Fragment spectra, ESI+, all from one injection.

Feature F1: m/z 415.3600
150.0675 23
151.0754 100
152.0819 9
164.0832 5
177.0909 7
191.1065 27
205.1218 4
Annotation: Low-mass fragments fit 152.0819 C7H10N3O+. Candidate ion formulas, none certain: C25H51O2S+, score 0.09. RT 415 s.

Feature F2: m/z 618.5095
81.0705 21 C6H9+
95.0861 19 C7H11+
109.1016 10 C8H13+
121.0663 5
121.1027 5
245.2276 3
307.2629 100 C20H35O2+
308.2657 23
Annotation: Tentative composition C38H68NO5+. RT 418 s.

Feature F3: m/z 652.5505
79.0549 16 C6H7+
81.0704 65 C6H9+
83.0862 27 C6H11+
93.0704 22 C7H9+
95.0860 70 C7H11+
97.1016 22 C7H13+
109.1015 44 C8H13+
121.1015 25 C9H13+
123.1184 17
245.2267 17 C18H29+
263.2371 20 C18H31O+
337.2735 100 C21H37O3+
338.2772 24
355.2836 24
599.5034 24 C39H67O4+ (2 H2O + NH3 lost)
600.5073 17
617.5135 35 C39H69O5+ (H2O + NH3 lost)
618.5143 21
Annotation: Tentative composition C39H74NO6+. RT 423 s.

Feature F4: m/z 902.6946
87.0447 4
89.0602 3
121.0665 4
147.0822 3
233.1901 6 C16H25O+
277.2160 15 C18H29O2+
283.2629 100 C18H35O2+
284.2662 21
293.2110 4
295.2263 6
902.6909 6 C50H96NO12+ precursor
Annotation: Tentatively CCCCCCCCCCCCCCCC(=O)OCCOCCOCCOCCOCCOCCOCCOCCOCCOCCOc1ccc(CCCCCCCC)cc1 or a related isomer (C50H92O12, [M+NH4]+). RT 423 s.
Ranked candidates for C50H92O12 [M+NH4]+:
CCCCCCCCCCCCCCCC(=O)OCCOCCOCCOCCOCCOCCOCCOCCOCCOCCOc1ccc(CCCCCCCC)cc1: 0.67
none of these: 0.33

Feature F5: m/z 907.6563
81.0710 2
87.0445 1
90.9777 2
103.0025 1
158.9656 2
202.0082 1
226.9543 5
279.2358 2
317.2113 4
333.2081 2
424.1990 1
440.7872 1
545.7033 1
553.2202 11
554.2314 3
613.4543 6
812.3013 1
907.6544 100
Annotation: Low-mass fragments fit 103.0025 C3H3O4+, 87.0445 C4H7O2+. RT 424 s.

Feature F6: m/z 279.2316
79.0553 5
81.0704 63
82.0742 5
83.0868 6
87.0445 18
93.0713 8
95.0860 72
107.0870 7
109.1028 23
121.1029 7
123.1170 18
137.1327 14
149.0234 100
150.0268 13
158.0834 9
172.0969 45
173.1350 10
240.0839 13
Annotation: Composition C18H31O2+; not identified further. May be an in-source fragment. RT 426 s.

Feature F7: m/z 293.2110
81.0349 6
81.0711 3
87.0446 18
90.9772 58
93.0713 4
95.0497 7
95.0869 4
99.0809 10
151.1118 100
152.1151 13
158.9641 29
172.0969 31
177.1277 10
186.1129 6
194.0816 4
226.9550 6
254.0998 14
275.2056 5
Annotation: Composition C18H29O3+; not identified further. A better scan would help confirm this. RT 427 s.

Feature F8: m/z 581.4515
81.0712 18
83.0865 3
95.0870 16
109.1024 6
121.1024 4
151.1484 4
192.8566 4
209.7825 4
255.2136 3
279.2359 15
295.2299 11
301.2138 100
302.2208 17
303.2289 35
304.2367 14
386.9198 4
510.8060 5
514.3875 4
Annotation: Tentative composition C36H62NaO4+. Another ion of the same compound would help confirm this. RT 427 s.

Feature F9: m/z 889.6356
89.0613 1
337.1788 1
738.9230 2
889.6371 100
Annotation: Tentative composition C50H90NaO11+. Another ion of the same compound would help confirm this. RT 428 s.

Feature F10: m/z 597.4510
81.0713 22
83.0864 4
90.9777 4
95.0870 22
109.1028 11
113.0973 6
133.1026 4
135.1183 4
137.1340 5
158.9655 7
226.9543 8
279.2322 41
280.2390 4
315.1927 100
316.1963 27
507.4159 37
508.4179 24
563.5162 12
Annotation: Composition C38H61O5+; not identified further. RT 429 s.

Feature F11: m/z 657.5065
81.0705 1 C6H9+
83.0869 1
93.0712 1
95.0861 1 C7H11+
107.0868 1
135.1183 1
319.1885 1 C17H28NaO4+
319.2241 20 C18H32NaO3+
320.2274 4
321.2384 1
339.2886 3 C19H40NaO3+
340.2994 1
375.2502 7 C21H36NaO4+
376.2543 2
657.5059 100 C39H70NaO6+ precursor
Annotation: Tentative composition C39H70NaO6+. RT 431 s.

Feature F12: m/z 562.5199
81.0712 6
83.0864 3
94.0657 10 C6H8N+
95.0871 8
107.0868 3
109.1024 4
250.2529 9 C17H32N+
262.2267 5
262.2528 100 C18H32N+
263.2562 22
264.2727 5
280.2634 10 C18H34NO+
544.5184 5
545.5238 5
Annotation: Probably Cer 36:3;O2, C36H67NO3, as [M+H]+. A better scan would help confirm this. RT 433 s.

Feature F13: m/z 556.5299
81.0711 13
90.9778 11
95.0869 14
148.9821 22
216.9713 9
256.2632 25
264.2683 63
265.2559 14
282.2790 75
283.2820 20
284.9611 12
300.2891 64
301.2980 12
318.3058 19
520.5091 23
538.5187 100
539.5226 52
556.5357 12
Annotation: Composition C34H70NO4+; not identified further. RT 441 s.

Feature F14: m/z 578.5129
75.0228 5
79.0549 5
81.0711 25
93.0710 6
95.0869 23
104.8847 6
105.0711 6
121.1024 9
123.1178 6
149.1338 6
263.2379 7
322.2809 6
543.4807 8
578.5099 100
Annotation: Low-mass fragments fit 123.1178 C9H15+, 79.0549 C6H7+. RT 443 s.

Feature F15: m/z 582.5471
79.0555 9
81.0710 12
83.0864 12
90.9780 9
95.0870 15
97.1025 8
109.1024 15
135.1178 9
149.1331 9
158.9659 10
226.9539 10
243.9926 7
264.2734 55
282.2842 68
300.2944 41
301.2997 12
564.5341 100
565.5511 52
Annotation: Low-mass fragments fit 149.1331 C11H17+, 135.1178 C10H15+. RT 444 s.

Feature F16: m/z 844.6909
81.0712 15
83.0866 6 C6H11+
95.0872 13
119.0870 7
121.1024 7 C9H13+
133.1024 6 C10H13+
245.2278 8 C18H29+
262.2523 74
263.2604 15
280.2633 56 C18H34NO+
281.2716 13
298.2737 27
646.6277 13
647.6318 14
664.6236 100 C42H82NO4+
665.6257 55 C46H81O2+
682.6339 27 C42H84NO5+
683.6526 17
Annotation: Tentatively the lipid HexCer 42:1;O4 (C48H93NO10, [M+H]+). RT 445 s.

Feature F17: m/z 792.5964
376.3253 1
482.3097 3 C24H45NNaO7+
792.5959 100 C44H83NNaO9+ precursor
Annotation: Tentative composition C44H83NNaO9+. A better scan would help confirm this. RT 447 s.

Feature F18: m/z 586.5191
95.0865 4
306.2788 100 C20H36NO+
307.2824 29
324.2896 17 C20H38NO2+
586.5172 37 C36H69NNaO3+ precursor
Annotation: Tentative composition C36H69NNaO3+. Another ion of the same compound would help confirm this. RT 448 s.

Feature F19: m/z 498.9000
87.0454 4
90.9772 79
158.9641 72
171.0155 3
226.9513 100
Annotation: Likely salt cluster ion: C7H3O10F6Na6+. RT 449 s.

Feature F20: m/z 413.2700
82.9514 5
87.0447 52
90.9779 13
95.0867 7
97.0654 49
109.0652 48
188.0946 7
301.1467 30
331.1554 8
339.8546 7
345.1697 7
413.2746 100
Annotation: Low-mass fragments fit 109.0652 C7H9O+, 97.0654 C6H9O+, 87.0447 C4H7O2+. Candidate ion formulas, none certain: C26H37O4+, score 0.14. RT 450 s.

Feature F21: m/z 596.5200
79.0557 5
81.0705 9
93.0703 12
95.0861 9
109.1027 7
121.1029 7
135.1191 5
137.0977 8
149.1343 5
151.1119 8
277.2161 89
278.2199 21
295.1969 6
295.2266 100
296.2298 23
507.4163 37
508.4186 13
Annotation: Low-mass fragments fit 151.1119 C10H15O+, 95.0861 C7H11+, 93.0703 C7H9+, 81.0705 C6H9+. RT 451 s.

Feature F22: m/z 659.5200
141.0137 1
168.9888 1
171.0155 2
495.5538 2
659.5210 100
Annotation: Tentative composition C39H72NaO6+. Another ion of the same compound would help confirm this. RT 456 s.

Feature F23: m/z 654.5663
81.0712 47
83.0862 31 C6H11+
93.0713 17
95.0860 58 C7H11+
97.1026 25
109.1014 34 C8H13+
121.1015 23 C9H13+
123.1184 17
135.1169 18 C10H15+
263.2410 14
337.2739 18 C21H37O3+
339.2891 100 C21H39O3+
340.2992 25
355.2911 18
601.5194 35 C39H69O4+ (2 H2O + NH3 lost)
602.5220 23
619.5287 32
620.5473 17
Annotation: Tentative composition C39H76NO6+. RT 459 s.

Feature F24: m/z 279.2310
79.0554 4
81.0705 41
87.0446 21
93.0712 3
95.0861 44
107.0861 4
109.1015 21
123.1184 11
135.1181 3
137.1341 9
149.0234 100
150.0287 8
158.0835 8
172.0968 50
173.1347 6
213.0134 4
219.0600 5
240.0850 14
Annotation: Low-mass fragments fit 109.1015 C8H13+, 95.0861 C7H11+, 87.0446 C4H7O2+, 81.0705 C6H9+. RT 462 s.

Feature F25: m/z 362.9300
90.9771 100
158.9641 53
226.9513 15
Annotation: Likely salt cluster ion: C2H9O10SNa6+. RT 465 s.

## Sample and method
Species: Zea mays
Acquired on: Q-Exactive
Study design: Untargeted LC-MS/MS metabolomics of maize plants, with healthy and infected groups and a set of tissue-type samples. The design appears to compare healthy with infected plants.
Sample: method: Q-Exactive LC-MS/MS
Data set: 3D-Maize I
